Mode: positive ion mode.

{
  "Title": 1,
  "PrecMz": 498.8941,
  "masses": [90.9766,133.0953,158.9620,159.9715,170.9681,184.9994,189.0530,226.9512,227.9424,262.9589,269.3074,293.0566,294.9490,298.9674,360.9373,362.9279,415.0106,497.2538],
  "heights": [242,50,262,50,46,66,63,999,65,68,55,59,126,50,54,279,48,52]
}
Likely inorganic or metal-containing ion. This scan alone may not settle the call. (p = 0.76). RT 606 s.

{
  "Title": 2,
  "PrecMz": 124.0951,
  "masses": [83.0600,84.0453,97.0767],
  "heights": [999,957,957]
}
Best ion formula, uncertain: C7H11N2+. What was isolated is the M+1 isotope of that ion. (p = 0.60). RT 606 s.

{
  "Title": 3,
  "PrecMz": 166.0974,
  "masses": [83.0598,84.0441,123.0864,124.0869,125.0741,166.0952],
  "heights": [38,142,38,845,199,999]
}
Neutral losses: C2H2O to 124.0869. Ranked ion formulas (unconfirmed): C8H12N3O+ (score 0.50, explains 70%). Top candidate: [M+H]+ of C8H11N3O. Assuming C8H12N3O+: peaks explained: 124.0869 C6H10N3+, 84.0441 C4H6NO+, 83.0598 C4H7N2+. RT 608 s.

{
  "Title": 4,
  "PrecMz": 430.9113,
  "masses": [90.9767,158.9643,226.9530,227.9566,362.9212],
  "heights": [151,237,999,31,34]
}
Likely inorganic or metal-containing ion. (p = 0.80). RT 610 s.

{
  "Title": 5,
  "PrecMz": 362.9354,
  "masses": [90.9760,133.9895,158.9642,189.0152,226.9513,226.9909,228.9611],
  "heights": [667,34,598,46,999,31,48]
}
Likely salt cluster ion: C2H9O10SNa6+. (p = 0.97). RT 610 s.

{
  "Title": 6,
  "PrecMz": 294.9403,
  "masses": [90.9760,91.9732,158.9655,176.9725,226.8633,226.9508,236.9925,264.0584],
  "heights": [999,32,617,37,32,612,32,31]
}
Likely salt cluster ion: C4O4F6Na3+. (p = 0.97). RT 611 s.

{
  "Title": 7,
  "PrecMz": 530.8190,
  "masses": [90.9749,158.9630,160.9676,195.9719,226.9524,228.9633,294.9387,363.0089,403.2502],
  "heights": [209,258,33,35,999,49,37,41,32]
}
Likely inorganic or metal-containing ion. (p = 0.65). RT 612 s.

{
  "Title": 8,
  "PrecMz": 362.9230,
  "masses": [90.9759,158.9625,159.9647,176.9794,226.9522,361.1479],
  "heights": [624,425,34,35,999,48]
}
Likely inorganic or metal-containing ion. (p = 0.80). RT 612 s.

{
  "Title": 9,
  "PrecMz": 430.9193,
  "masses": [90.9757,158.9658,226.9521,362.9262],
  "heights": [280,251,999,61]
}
Likely inorganic or metal-containing ion. (p = 0.80). RT 612 s.

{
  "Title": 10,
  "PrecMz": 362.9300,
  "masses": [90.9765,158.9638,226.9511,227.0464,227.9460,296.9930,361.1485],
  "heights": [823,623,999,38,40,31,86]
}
Likely inorganic or metal-containing ion. (p = 0.80). RT 613 s.

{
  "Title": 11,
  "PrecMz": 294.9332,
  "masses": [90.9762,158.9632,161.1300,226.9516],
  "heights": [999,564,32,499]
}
Likely inorganic or metal-containing ion. (p = 0.80). RT 614 s.

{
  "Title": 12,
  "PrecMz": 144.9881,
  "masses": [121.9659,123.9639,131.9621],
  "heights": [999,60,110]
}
Likely inorganic or metal-containing ion. (p = 0.80). RT 614 s.

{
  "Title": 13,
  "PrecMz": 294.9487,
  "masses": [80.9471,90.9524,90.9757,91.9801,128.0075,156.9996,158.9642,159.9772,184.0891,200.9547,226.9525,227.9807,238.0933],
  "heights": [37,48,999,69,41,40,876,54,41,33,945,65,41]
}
Likely inorganic or metal-containing ion. (p = 0.80). RT 615 s.

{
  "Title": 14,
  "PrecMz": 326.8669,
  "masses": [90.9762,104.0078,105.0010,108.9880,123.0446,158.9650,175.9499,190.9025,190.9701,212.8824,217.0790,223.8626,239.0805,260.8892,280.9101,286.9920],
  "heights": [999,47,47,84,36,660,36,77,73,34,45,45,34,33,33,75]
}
Likely inorganic or metal-containing ion. This scan alone may not settle the call. (p = 0.78). RT 615 s.

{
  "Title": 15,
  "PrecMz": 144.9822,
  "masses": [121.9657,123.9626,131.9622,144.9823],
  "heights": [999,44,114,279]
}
Likely inorganic or metal-containing ion. (p = 0.80). RT 619 s.

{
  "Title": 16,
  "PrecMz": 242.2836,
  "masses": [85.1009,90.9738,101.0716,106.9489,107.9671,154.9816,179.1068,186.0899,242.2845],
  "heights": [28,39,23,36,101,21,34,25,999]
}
Ion formula C16H36N+; adduct and structure open. This scan alone may not settle the call. RT 620 s.

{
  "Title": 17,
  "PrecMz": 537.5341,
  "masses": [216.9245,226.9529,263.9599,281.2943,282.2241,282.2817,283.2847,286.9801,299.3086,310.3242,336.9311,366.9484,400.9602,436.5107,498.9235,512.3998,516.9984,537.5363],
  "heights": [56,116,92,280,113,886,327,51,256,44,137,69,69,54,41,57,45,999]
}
Ion formula C34H69N2O2+; adduct and structure open. This scan alone may not settle the call. RT 622 s.

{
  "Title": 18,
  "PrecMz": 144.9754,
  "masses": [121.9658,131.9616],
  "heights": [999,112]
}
Likely inorganic or metal-containing ion. This scan alone may not settle the call. (p = 0.78). RT 622 s.

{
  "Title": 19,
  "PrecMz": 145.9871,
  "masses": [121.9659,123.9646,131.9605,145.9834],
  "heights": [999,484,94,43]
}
Likely inorganic or metal-containing ion. (p = 0.80). RT 626 s.

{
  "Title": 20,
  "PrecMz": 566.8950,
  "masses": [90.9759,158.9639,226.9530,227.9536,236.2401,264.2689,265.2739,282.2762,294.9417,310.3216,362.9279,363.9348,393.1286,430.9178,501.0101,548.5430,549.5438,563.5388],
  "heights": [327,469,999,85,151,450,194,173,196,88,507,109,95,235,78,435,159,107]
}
Likely inorganic or metal-containing ion. This scan alone may not settle the call. (p = 0.71). RT 626 s.

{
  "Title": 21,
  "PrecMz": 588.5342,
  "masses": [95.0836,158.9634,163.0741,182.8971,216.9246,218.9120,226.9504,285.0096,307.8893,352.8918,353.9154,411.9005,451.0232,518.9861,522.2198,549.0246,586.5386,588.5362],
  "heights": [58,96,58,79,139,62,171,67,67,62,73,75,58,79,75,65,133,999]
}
Likely inorganic or metal-containing ion. (p = 0.65). RT 628 s.

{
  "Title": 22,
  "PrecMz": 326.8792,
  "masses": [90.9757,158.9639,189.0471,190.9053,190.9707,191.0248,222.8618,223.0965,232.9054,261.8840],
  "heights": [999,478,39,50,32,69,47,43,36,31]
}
Likely salt cluster ion: C2H6O6Cl2Na4K+. (p = 0.97). RT 630 s.

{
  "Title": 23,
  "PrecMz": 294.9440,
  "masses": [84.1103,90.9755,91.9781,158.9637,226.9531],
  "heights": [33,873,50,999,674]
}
Likely inorganic or metal-containing ion. (p = 0.80). RT 630 s.

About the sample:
Organism or sample type: Homo sapiens
Acquired on: impact
Extract: ethanol-water (9:1)
Time: day 2
Material: feces
Clinical group: healthy
Method: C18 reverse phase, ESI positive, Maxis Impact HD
Data set: Malawi Legume Study
Tags: Stool, metabolomics
